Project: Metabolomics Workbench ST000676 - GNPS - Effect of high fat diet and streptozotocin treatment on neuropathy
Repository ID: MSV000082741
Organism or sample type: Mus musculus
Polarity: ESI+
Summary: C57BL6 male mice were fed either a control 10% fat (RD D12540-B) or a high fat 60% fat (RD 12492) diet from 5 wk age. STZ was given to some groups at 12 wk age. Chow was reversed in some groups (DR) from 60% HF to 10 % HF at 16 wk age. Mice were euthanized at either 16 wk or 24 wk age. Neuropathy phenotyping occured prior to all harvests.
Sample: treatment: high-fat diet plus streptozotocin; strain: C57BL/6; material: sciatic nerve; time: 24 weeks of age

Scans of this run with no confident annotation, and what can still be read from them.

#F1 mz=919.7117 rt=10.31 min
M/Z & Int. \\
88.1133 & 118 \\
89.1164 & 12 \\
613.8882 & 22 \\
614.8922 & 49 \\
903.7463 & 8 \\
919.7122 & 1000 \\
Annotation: Ion formula probably C57H100KO6+. This ion alone may not settle the call.

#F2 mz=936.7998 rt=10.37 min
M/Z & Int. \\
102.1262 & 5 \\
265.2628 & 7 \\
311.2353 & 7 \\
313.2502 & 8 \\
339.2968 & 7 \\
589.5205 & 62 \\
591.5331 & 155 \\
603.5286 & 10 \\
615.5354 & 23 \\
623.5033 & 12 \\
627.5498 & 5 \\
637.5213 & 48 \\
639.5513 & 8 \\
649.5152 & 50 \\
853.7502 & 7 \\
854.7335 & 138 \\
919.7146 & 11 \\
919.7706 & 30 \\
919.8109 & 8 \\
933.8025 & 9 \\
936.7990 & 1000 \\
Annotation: The ion is C60H106NO6+. A better scan would help confirm this. Estimated probability 0.97.
Peak assignments: 311.2353: C22H31O+; 591.5331: C38H71O4+; 615.5354: C40H71O4+; 623.5033: C41H67O4+; 637.5213: C42H69O4+; 649.5152: C43H69O4+; 919.7706: C60H103O6+; 936.7990: C60H106NO6+ (precursor)

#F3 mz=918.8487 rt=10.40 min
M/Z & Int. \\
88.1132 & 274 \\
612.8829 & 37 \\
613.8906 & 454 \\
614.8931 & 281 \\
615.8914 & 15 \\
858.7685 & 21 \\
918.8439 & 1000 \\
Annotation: Ion formula probably C58H112NO6+.

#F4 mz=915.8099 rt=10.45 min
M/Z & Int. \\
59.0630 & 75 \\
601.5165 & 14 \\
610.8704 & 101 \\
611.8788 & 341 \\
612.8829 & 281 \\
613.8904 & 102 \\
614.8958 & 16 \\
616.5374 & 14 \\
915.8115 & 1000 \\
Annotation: The ion is C57H107N2O6+. This ion alone may not settle the call.

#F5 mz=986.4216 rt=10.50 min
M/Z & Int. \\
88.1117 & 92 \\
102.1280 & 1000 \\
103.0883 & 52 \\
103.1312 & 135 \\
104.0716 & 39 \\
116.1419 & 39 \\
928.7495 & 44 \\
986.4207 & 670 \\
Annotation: Low-mass fragments fit 102.1280 C6H16N+, 88.1117 C5H14N+.

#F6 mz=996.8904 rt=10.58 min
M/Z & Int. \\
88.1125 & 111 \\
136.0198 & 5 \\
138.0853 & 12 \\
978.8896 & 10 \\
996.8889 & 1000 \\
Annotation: Ion formula probably C64H118NO6+. A better scan would help confirm this. Estimated probability 0.88.

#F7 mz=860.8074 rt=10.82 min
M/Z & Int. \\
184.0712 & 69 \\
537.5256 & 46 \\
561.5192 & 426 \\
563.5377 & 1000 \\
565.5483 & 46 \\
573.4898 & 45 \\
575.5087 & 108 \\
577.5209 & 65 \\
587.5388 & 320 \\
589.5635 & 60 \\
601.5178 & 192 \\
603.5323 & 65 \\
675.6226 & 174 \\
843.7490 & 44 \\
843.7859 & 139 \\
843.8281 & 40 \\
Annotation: Ion formula probably C55H106NO5+.
Peak assignments: 537.5256: C35H69O3+; 563.5377: C37H71O3+; 577.5209: C37H69O4+; 587.5388: C39H71O3+; 603.5323: C39H71O4+

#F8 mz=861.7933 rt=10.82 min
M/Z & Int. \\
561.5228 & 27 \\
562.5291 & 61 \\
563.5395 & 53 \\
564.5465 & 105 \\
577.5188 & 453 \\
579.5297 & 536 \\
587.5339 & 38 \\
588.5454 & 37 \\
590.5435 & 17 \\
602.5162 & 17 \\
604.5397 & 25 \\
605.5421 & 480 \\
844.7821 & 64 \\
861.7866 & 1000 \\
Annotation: The ion is C55H105O6+.

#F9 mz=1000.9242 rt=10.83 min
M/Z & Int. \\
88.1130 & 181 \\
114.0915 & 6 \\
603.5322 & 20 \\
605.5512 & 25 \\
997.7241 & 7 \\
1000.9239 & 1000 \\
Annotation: Ion formula probably C64H122NO6+.

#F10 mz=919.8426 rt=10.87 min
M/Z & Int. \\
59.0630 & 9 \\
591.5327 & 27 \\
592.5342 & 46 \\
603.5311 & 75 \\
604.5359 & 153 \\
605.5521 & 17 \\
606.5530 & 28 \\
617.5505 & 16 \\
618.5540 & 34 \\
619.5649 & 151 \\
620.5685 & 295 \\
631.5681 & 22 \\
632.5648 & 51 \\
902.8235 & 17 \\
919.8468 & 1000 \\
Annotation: Ion formula probably C57H111N2O6+. This ion alone may not settle the call. Estimated probability 0.75.
Peak assignments: 605.5521: C39H73O4+; 617.5505: C40H73O4+; 619.5649: C40H75O4+; 631.5681: C41H75O4+; 919.8468: C57H111N2O6+ (precursor)

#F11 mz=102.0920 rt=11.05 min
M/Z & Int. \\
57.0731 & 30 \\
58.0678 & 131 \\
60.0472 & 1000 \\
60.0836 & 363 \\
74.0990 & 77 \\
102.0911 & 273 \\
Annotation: Ion formula probably C5H12NO+.

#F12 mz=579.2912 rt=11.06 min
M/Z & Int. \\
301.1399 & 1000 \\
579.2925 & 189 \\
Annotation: The ion is C32H44NaO8+. A better scan would help confirm this. Estimated probability 0.92.
Peak assignments: 301.1399: C16H22NaO4+; 579.2925: C32H44NaO8+ (precursor)

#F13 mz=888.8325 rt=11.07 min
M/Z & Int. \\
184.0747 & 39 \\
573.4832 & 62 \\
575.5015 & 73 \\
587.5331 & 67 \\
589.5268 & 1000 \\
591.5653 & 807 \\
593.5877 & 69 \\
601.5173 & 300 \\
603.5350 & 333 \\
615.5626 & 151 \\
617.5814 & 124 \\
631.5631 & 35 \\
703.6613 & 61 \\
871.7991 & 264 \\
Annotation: Ion formula probably C57H110NO5+. A better scan would help confirm this.

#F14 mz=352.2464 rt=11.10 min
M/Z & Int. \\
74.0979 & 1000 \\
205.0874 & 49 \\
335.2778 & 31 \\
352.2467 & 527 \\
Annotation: Ion formula probably C20H34NO4+. A better scan would help confirm this.

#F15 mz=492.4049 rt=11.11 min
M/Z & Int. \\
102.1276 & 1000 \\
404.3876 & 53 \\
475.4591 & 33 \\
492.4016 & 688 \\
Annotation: Ion formula probably C30H54NO4+. Estimated probability 0.74.
Peak assignments: 102.1276: C6H16N+; 404.3876: C27H50NO+; 492.4016: C30H54NO4+ (precursor)

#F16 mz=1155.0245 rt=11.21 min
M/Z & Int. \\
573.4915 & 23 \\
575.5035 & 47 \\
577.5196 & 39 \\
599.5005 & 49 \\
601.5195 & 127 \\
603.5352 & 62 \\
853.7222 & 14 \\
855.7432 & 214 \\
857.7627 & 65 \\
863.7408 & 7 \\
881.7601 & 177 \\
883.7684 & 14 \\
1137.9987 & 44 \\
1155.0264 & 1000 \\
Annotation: Tentatively CCCCCC=CCC=CCCCCCCCC(=O)OCC(COC(=O)CCCCCCCC=CCC=CCCCCC)OC(=O)CCCCCC(CCCCCCCCCCC)OC(=O)CCCCCCCCCCCCCCC or a related isomer (C73H132O8, [M+NH4]+). Likely class: Glycerolipids. Estimated probability 0.53.
Structure candidates for C73H132O8 [M+NH4]+, most likely first: CCCCCC=CCC=CCCCCCCCC(=O)OCC(COC(=O)CCCCCCCC=CCC=CCCCCC)OC(=O)CCCCCCCC(CCCCCCCCC)OC(=O)CCCCCCCCCCCCCCC, p=0.22; CCCCCC=CCC=CCCCCCCCC(=O)OCC(COC(=O)CCCCCCCC=CCC=CCCCCC)OC(=O)CCCCCC(CCCCCCCCCCC)OC(=O)CCCCCCCCCCCCCCC, p=0.18; CCCCCC=CCC=CCCCCCCCC(=O)OCC(COC(=O)CCCCCCCC=CCC=CCCCCC)OC(=O)CCCC(CCCCCCCCCCCCC)OC(=O)CCCCCCCCCCCCCCC, p=0.13; none of these, p=0.47
Peak assignments: 853.7222: C55H97O6+; 855.7432: C55H99O6+; 857.7627: C55H101O6+; 881.7601: C57H101O6+; 1137.9987: C73H133O8+; 1155.0264: C73H136NO8+ (precursor)
